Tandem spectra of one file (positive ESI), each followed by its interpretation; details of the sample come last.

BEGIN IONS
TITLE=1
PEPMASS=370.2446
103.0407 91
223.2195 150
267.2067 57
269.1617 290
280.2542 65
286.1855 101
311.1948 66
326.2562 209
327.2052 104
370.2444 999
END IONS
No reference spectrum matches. Formula: undetermined. RT 2.6 min.

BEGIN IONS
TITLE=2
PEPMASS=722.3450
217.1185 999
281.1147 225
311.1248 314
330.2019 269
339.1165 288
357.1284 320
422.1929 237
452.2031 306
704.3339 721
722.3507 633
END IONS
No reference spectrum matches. Tentative formulas, best first: C33H53N3NaO13+ 0.09. Neutral losses: H2O to 704.3339. RT 2.6 min.

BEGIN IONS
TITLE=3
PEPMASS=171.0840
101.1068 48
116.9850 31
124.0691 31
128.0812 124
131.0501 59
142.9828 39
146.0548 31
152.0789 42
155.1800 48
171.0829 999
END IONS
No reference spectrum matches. Formula: undetermined. RT 2.6 min.

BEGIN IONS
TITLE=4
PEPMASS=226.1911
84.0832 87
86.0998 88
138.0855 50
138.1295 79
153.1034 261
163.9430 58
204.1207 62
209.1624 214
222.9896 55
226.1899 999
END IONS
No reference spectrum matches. Formula: undetermined. RT 2.6 min.

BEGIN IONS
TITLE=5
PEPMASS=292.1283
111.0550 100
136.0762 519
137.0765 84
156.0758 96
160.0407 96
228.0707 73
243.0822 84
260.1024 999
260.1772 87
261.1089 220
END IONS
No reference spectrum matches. Formula: undetermined. Neutral losses: CH4O to 260.1024. By mass alone: 156.0758 C6H10N3O2+, 111.0550 C5H7N2O+. RT 2.7 min.

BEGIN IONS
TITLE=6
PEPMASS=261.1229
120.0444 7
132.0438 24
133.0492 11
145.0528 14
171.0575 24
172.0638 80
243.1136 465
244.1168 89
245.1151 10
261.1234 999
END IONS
Tentative composition C14H17N2O3+. This ion alone may not settle the call. RT 2.7 min.

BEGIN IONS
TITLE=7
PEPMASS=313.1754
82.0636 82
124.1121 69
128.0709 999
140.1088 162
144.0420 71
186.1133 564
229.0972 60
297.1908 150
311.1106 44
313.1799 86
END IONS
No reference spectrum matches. Formula: undetermined. By mass alone: 128.0709 C6H10NO2+, 124.1121 C8H14N+. RT 2.7 min.

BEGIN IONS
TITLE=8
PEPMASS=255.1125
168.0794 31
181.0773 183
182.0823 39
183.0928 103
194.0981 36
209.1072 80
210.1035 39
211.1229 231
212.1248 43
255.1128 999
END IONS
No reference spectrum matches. Formula: undetermined. Neutral losses: CO2 to 211.1229, CH2O2 to 209.1072. RT 2.7 min.

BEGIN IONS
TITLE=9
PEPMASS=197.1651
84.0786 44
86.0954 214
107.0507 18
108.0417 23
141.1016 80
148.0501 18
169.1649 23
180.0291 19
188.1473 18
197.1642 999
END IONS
C11H21N2O+; most likely C11H20N2O as [M+H]+. No structure assigned. Confidence 0.82. RT 2.8 min.
Peak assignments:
- 197.1642 C11H21N2O+ (precursor)
- 141.1016 C7H13N2O+ loss of C4H8
- 86.0954 C5H12N+ loss of C6H9NO

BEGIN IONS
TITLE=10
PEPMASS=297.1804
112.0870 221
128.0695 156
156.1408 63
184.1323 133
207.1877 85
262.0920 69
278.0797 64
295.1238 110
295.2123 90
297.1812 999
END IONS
Tentative composition C15H25N2O4+. This ion alone may not settle the call. RT 2.8 min.

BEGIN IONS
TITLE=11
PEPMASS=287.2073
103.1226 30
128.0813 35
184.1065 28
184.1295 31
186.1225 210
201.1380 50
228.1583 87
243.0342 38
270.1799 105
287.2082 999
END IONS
C13H27N4O3+; most likely C13H26N4O3 as [M+H]+. No structure assigned. Confidence 0.79. RT 2.8 min.
Peak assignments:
- 287.2082 C13H27N4O3+ (precursor)
- 270.1799 C13H24N3O3+ loss of NH3
- 228.1583 C12H22NO3+ loss of CH5N3
- 186.1225 C8H16N3O2+ loss of C5H11NO
- 184.1065 C8H14N3O2+ loss of C5H13NO
- 128.0813 C5H10N3O+ loss of C8H17NO2
- 103.1226 C5H15N2+ loss of C8H12N2O3

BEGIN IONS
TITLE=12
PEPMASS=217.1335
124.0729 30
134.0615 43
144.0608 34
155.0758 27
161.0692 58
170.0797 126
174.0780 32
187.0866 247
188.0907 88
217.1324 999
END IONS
C13H17N2O+; most likely C13H16N2O as [M+H]+. No structure assigned. RT 2.8 min.

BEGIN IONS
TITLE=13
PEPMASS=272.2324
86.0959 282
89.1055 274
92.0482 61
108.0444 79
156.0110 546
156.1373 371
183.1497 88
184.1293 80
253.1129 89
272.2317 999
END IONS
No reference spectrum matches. Formula: undetermined. By mass alone: 86.0959 C5H12N+. Often a marker: 86.0959 (leucine or isoleucine immonium); isomers are possible. RT 2.9 min.

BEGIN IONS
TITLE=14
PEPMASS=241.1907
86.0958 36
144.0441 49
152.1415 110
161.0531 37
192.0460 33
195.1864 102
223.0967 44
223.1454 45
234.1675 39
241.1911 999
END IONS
Tentative composition C13H25N2O2+. This spectrum alone may not be enough to confirm it. RT 2.9 min.

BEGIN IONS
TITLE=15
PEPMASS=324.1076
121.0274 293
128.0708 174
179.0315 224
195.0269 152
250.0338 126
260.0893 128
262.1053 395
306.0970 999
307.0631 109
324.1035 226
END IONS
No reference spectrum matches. Formula: undetermined. Neutral losses: H2O to 306.0970, C8H13NO5 to 121.0274. By mass alone: 128.0708 C6H10NO2+. RT 2.9 min.

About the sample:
Organism: Homo sapiens
Acquired on: maXis
Study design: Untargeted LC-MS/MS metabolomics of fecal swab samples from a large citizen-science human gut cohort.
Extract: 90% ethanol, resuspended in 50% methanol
Clinical group: unhealthy (not otherwise specified)
Material: feces
Dataset: AmericanGut3K dataset
Repository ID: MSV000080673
